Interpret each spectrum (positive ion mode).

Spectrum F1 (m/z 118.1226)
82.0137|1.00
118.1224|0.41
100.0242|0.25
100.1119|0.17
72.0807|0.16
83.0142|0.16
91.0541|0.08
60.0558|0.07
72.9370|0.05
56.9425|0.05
The ion is C6H16NO+. Much of the strong signal is not assigned to this ion. RT 66 s.

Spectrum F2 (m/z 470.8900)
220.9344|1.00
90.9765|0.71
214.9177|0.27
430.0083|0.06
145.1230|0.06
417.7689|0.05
Reads as inorganic or metal-containing ion. RT 66 s.

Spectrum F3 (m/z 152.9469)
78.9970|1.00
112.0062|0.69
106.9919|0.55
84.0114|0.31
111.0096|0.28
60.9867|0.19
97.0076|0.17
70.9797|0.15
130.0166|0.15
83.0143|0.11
No annotation. RT 66 s.

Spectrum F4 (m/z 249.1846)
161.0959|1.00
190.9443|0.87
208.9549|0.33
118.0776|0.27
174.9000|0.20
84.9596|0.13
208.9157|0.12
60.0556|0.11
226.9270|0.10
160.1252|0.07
The ion is C16H25O2+. This scan alone may not settle the call. Much of the strong signal is not assigned to this ion. RT 66 s.

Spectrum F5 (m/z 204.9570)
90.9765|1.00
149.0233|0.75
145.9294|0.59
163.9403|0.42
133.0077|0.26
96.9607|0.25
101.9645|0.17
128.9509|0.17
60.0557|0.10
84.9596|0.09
Reads as inorganic or metal-containing ion. RT 67 s.

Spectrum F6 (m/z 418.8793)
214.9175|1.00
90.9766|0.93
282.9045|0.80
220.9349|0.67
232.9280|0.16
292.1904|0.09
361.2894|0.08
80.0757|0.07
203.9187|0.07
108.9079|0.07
Reads as inorganic or metal-containing ion. RT 67 s.

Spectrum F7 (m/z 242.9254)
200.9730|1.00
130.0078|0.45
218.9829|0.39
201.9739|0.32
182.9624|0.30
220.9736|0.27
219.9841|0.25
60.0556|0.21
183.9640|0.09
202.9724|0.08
Reads as inorganic or metal-containing ion. RT 67 s.

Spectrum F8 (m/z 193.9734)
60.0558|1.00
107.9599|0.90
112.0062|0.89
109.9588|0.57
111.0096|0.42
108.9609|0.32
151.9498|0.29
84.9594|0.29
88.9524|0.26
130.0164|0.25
Likely calcium adduct ion: CaC4H5NO4Na+. RT 67 s.

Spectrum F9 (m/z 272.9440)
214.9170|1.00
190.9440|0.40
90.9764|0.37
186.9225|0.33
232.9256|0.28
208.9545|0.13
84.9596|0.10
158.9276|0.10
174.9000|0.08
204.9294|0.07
Reads as inorganic or metal-containing ion. RT 68 s.

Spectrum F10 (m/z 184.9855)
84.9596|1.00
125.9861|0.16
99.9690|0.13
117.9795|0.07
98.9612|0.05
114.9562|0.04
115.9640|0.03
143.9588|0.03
Reads as inorganic or metal-containing ion. RT 68 s.

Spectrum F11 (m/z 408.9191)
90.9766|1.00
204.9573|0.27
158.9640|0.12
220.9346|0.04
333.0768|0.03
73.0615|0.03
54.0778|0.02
Reads as inorganic or metal-containing ion. RT 69 s.

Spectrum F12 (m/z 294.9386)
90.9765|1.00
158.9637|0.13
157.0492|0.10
Reads as inorganic or metal-containing ion. RT 69 s.

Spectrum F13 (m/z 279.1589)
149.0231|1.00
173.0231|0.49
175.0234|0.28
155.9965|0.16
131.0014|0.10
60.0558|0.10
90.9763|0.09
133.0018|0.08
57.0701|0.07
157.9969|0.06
Ion C16H23O4+, likely [M+H]+ of C16H22O4; structure open. Class: Benzene and substituted derivatives. RT 69 s.
Fragment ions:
- 149.0231: C8H5O3+
- 57.0701: C4H9+
Ranked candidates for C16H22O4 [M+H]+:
- Dibutyl phthalate, CCCCOC(=O)c1ccccc1C(=O)OCCCC, p=0.39
- Diisobutyl phthalate, CC(C)COC(=O)c1ccccc1C(=O)OCC(C)C, p=0.06
- Butyl isobutyl phthalate, CCCCOC(=O)c1ccccc1C(=O)OCC(C)C, p=0.03
- Octyl hydrogen phthalate, CCCCCCCCOC(=O)c1ccccc1C(=O)O, p=0.03
- something else, p=0.49

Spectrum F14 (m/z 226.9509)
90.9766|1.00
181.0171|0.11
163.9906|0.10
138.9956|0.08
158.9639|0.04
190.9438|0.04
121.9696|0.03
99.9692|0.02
Reads as inorganic or metal-containing ion. RT 70 s.

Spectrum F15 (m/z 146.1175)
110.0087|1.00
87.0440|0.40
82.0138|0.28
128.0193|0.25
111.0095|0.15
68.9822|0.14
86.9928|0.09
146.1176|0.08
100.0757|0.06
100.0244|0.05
Ion formula probably C7H16NO2+. Much of the strong signal is not assigned to this ion. RT 70 s.

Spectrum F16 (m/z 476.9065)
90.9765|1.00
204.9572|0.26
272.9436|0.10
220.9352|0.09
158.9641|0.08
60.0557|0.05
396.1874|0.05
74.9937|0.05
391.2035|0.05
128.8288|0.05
Reads as inorganic or metal-containing ion. RT 71 s.

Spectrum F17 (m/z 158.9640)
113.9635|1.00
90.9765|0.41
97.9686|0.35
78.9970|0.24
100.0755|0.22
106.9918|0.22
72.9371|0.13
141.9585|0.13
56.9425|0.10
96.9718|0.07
Reads as inorganic or metal-containing ion. RT 71 s.

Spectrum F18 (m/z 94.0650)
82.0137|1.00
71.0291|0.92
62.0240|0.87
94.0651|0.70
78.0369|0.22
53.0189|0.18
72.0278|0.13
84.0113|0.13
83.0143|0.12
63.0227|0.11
Ion formula probably C6H8N+. The call may need more than this one scan. Much of the strong signal is not assigned to this ion. RT 72 s.

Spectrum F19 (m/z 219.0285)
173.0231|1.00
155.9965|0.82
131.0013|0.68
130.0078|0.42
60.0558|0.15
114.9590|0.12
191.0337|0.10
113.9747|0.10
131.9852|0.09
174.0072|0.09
Precursor loses CO to 191.0337, CH2O2 to 173.0231. Tentative formulas, best first: C7H8KN4O2+, score 0.22. RT 72 s.

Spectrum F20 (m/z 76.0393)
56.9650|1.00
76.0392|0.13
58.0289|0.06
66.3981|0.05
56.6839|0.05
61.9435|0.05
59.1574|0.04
The ion is C2H6NO2+. Much of the strong signal is not assigned to this ion. RT 73 s.

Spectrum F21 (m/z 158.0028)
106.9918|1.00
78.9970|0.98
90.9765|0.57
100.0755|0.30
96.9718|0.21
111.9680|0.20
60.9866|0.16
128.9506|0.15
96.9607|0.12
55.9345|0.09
Reads as inorganic or metal-containing ion. RT 74 s.

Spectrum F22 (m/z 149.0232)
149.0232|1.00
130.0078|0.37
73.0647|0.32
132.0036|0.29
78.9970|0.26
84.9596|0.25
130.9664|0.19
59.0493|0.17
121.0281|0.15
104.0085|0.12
Ion formula probably C8H5O3+. This scan alone may not settle the call. Much of the strong signal is not assigned to this ion. RT 75 s.

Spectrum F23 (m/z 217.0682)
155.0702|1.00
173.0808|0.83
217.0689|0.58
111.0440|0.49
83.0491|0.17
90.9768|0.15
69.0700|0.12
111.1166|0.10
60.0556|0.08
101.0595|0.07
The ion is C7H14NaO6+. Another ion of the same compound would help confirm this. RT 75 s.

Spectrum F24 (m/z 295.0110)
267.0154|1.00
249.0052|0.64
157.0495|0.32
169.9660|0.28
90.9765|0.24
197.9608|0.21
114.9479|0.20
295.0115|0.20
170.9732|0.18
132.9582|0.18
Likely iron adduct ion: FeC8H15O8+. RT 77 s.

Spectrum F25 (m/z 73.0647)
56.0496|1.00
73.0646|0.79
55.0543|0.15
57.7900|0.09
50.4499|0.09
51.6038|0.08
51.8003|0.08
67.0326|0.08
Ion C4H9O+, likely [M+H]+ of C4H8O; structure open. RT 79 s.

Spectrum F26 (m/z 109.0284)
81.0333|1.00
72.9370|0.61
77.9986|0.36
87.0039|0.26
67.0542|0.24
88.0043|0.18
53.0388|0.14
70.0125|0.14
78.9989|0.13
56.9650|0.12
The ion is C6H5O2+. May be an in-source fragment. RT 79 s.

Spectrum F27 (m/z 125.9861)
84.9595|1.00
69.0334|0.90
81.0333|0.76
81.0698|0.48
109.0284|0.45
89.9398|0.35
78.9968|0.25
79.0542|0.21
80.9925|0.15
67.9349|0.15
Reads as inorganic or metal-containing ion. This scan alone may not settle the call. RT 80 s.

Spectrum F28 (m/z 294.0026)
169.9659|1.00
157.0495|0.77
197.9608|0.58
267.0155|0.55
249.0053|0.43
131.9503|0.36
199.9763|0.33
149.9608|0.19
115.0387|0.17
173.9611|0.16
Likely iron adduct ion: FeC8H14O8+. RT 81 s.

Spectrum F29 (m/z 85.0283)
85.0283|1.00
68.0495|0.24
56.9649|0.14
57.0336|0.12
The ion is C4H5O2+. This scan alone may not settle the call. RT 81 s.

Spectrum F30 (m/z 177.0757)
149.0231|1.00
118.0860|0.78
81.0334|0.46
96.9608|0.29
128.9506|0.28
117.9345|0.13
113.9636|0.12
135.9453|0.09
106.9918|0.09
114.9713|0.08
Ion formula probably C7H13O5+. Much of the strong signal is not assigned to this ion. RT 82 s.

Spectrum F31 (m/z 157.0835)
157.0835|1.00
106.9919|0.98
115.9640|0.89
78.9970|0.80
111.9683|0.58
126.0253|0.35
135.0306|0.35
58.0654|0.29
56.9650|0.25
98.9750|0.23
Ion formula probably C6H14NaO3+. Much of the strong signal is not assigned to this ion. RT 82 s.

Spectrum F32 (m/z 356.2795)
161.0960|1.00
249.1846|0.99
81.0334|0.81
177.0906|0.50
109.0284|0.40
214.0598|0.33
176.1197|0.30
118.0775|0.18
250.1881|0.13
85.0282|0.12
Tentatively 1,4-bis(2-tert-butylperoxypropan-2-yl)benzene, CC(C)(C)OOC(C)(C)c1ccc(C(C)(C)OOC(C)(C)C)cc1 (C20H34O4, [M+NH4]+). This scan alone may not settle the call. RT 83 s.
Fragment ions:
- 177.0906: C11H13O2+
- 176.1197: C12H16O+•
- 161.0960: C11H13O+
- 118.0775: C9H10+•
- 109.0284: C6H5O2+
- 85.0282: C4H5O2+
- 81.0334: C5H5O+
Ranked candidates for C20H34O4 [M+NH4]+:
- 1,4-bis(2-tert-butylperoxypropan-2-yl)benzene, CC(C)(C)OOC(C)(C)c1ccc(C(C)(C)OOC(C)(C)C)cc1, p=0.51
- something else, p=0.49

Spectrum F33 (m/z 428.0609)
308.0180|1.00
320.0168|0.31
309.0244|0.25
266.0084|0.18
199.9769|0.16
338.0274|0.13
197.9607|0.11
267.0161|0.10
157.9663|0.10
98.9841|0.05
Precursor loses C6H10O5 to 266.0084. Tentative formulas, best first: C12H20N3O10P2+, score 0.10. RT 83 s.

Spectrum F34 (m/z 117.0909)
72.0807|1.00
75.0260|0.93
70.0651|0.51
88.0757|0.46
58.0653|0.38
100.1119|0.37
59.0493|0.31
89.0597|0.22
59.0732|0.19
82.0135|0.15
Precursor loses C2H4 to 89.0597. Fragments with one fitting formula: 89.0597 C4H9O2+, 88.0757 C4H10NO+, 72.0807 C4H10N+, 70.0651 C4H8N+, 59.0493 C3H7O+, 58.0653 C3H8N+. Possible markers: 89.0597 (polyethylene glycol unit), 70.0651 (proline immonium). RT 84 s.

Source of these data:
Organisms in the study include: Aspergillaceae sp., Meruliaceae sp.
Instrument: Q Exactive Plus
Preparation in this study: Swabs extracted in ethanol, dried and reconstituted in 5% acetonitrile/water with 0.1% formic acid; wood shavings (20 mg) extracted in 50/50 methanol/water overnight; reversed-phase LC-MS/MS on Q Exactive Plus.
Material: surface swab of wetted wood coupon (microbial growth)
Extract: ethanol swab extract
Method: reverse phase LC-MS/MS, Q Exactive Plus
Dataset: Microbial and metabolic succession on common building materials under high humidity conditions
